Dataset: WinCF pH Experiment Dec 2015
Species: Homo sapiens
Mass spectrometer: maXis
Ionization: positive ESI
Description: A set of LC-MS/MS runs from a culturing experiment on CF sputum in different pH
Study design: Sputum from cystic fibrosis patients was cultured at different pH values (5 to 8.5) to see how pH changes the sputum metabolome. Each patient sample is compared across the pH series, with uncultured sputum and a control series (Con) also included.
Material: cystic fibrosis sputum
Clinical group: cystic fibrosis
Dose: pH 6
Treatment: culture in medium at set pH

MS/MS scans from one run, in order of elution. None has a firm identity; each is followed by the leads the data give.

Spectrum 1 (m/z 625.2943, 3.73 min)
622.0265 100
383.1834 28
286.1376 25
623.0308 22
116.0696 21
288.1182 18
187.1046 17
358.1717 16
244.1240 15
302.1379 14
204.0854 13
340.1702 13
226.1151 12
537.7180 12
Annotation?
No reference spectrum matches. Formula: undetermined. Small ions: 116.0696 C5H10NO2+.

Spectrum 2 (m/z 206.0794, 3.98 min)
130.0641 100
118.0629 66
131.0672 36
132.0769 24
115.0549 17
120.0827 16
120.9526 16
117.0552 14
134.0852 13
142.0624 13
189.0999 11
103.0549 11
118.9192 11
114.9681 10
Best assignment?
Likely Indolelactic acid, O=C(O)C(O)Cc1c[nH]c2ccccc12 (C11H11NO3, [M+H]+).

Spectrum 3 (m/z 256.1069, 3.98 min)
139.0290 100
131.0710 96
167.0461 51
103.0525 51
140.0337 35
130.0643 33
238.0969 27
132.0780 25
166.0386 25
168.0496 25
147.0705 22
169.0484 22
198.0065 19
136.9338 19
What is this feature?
Ion formula probably C13H19ClNO2+. Some main peaks are unassigned, so the spectrum may be mixed.
